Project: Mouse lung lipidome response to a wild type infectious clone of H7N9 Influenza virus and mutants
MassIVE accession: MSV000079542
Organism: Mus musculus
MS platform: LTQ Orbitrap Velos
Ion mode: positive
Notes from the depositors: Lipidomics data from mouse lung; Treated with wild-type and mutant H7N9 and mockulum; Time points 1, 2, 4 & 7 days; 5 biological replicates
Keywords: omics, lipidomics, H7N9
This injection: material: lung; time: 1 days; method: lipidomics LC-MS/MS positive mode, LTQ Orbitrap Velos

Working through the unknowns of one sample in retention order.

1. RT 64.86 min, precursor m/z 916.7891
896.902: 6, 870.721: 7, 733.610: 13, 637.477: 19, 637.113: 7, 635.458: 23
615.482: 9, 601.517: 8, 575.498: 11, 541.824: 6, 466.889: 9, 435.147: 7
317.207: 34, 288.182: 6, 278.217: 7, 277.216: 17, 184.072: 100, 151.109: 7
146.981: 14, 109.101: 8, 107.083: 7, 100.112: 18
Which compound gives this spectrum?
Low-mass fragments fit 109.101 C8H13+, 100.112 C6H14N+. Formula: undetermined. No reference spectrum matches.

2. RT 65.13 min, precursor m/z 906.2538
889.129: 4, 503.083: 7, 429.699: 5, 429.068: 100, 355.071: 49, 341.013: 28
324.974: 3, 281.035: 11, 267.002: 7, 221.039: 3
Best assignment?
Likely siloxane background ion. This scan alone may not settle the call.

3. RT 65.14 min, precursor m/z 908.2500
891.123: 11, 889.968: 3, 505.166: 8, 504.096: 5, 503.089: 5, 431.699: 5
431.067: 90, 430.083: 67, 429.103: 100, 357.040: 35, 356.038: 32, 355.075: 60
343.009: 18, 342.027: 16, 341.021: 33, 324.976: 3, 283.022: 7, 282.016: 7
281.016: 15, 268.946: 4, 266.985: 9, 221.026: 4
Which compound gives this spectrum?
Likely siloxane background ion. This scan alone may not settle the call.

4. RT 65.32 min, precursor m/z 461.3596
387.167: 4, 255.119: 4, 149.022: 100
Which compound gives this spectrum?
Ion C29H49O4+, likely [M+H]+ of C29H48O4; structure open. Likely class: Benzene and substituted derivatives.
Possible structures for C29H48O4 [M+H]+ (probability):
  1-O-decyl 2-O-undecyl benzene-1,2-dicarboxylate, CCCCCCCCCCCOC(=O)c1ccccc1C(=O)OCCCCCCCCCC (16%)
  2-henicosoxycarbonylbenzoic acid, CCCCCCCCCCCCCCCCCCCCCOC(=O)c1ccccc1C(=O)O (10%)
  2-O-heptan-2-yl 1-O-tetradecyl benzene-1,2-dicarboxylate, CCCCCCCCCCCCCCOC(=O)c1ccccc1C(=O)OC(C)CCCCC (3%)
  something else (71%)

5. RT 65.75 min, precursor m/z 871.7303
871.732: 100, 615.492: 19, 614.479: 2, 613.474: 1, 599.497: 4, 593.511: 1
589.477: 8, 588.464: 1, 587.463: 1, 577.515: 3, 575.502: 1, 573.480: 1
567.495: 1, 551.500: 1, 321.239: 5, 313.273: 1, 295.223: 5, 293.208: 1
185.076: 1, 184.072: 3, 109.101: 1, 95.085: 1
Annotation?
Tentative composition C53H100NaO7+.

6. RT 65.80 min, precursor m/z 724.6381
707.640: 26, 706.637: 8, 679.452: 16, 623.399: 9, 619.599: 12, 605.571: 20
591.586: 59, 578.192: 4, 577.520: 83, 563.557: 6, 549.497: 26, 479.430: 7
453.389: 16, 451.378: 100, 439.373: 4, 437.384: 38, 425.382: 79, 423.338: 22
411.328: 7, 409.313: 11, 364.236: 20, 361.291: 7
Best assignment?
Tentative composition C44H86NO6+.

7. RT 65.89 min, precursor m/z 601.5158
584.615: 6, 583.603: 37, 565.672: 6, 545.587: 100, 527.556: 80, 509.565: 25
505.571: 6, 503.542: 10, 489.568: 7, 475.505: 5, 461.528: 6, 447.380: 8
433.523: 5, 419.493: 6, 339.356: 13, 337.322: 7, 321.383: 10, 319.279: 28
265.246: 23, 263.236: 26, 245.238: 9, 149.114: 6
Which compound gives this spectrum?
Tentative composition C39H69O4+. Some main peaks are unassigned, so the spectrum may be mixed.

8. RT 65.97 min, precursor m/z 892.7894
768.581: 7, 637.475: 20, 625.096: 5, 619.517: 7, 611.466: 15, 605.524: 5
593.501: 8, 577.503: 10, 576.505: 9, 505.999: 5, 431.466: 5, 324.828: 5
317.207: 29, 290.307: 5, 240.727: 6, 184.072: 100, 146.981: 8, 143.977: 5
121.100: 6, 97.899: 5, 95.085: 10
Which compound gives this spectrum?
Low-mass fragments fit 121.100 C9H13+, 95.085 C7H11+. Formula: undetermined. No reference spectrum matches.

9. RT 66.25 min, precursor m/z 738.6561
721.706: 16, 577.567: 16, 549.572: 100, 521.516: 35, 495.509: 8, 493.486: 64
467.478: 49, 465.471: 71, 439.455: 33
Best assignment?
The ion is C45H88NO6+. This scan alone may not settle the call.

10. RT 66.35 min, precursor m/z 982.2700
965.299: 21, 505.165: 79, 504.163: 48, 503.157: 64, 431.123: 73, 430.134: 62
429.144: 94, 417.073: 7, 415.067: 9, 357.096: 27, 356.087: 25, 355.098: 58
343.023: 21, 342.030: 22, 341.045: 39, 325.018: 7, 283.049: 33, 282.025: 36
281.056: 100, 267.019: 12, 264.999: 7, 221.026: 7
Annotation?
Likely siloxane background ion. This scan alone may not settle the call.

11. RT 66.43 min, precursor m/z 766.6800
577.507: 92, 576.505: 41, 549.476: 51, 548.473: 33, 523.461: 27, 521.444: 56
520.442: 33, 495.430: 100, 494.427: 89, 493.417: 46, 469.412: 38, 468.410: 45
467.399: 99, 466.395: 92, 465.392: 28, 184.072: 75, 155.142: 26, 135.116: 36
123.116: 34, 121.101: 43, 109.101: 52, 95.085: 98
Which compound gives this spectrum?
Low-mass fragments fit 135.116 C10H15+, 123.116 C9H15+, 121.101 C9H13+, 109.101 C8H13+, 95.085 C7H11+. Formula: undetermined. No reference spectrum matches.

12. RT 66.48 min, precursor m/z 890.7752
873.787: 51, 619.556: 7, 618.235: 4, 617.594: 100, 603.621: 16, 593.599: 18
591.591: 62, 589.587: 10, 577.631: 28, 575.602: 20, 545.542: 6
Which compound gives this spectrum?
The ion is C55H104NO7+. This scan alone may not settle the call.

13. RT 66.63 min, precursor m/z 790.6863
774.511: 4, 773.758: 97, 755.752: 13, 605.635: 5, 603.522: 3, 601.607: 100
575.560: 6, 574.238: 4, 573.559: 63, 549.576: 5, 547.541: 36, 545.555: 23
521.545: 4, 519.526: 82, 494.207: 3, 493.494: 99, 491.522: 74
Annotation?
The ion is C49H92NO6+. This scan alone may not settle the call.

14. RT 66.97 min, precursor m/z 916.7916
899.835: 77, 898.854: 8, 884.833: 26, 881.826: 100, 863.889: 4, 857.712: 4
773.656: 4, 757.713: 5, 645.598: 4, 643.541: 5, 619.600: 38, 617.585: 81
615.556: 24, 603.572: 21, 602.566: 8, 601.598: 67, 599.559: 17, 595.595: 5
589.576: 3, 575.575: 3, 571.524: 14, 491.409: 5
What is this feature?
The ion is C57H106NO7+. This scan alone may not settle the call.

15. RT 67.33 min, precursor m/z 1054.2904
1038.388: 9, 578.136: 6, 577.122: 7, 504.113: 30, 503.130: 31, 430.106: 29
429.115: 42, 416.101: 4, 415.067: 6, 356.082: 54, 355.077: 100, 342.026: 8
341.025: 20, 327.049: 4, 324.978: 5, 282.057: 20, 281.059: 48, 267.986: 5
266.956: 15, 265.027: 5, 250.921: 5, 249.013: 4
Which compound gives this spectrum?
Likely siloxane background ion. This scan alone may not settle the call.

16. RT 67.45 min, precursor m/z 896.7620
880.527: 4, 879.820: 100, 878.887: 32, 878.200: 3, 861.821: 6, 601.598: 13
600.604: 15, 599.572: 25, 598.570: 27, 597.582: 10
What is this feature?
Tentative composition C57H102NO6+. This scan alone may not settle the call. Some main peaks are unassigned, so the spectrum may be mixed.

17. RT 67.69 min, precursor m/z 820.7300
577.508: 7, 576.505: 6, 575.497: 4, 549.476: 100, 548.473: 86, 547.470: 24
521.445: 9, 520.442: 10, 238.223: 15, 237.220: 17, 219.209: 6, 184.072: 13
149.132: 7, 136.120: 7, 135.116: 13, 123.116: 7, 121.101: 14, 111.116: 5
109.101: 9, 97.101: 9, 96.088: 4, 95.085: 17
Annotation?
Tentative composition C51H98NO6+. This scan alone may not settle the call.

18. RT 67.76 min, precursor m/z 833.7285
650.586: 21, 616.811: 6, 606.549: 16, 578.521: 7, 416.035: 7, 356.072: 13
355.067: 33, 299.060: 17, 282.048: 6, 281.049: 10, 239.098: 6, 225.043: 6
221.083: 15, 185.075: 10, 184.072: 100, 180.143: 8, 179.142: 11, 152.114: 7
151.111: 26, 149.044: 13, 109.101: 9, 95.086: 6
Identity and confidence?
Low-mass fragments fit 109.101 C8H13+, 95.086 C7H11+. Formula: undetermined. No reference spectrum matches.

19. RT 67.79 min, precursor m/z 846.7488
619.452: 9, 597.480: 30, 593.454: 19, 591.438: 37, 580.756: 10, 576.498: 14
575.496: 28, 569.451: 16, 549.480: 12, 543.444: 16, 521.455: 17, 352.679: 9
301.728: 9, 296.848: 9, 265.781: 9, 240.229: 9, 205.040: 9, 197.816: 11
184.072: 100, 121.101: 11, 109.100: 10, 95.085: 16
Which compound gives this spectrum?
Low-mass fragments fit 121.101 C9H13+, 95.085 C7H11+. Formula: undetermined. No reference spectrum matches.

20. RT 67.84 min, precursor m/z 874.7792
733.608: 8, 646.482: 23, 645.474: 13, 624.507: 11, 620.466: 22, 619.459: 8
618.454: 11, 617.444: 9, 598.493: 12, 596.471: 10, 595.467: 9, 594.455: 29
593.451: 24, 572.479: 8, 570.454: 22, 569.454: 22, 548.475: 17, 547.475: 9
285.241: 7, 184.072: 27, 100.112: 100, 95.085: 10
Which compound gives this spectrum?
Tentative composition C55H104NO6+.

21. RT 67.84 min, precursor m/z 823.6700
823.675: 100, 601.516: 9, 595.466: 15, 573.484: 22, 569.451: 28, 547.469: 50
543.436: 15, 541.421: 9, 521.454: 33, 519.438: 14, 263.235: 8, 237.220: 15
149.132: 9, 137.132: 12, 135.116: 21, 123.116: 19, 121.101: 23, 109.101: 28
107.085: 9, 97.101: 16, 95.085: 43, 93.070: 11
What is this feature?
Tentative composition C51H92NaO6+.

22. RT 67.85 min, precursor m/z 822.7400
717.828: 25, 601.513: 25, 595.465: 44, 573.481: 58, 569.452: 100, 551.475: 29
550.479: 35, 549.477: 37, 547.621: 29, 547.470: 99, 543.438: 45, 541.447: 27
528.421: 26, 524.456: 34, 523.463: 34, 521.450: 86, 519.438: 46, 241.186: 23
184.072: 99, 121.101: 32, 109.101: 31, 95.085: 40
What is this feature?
Low-mass fragments fit 121.101 C9H13+, 109.101 C8H13+, 95.085 C7H11+. Formula: undetermined. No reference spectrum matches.
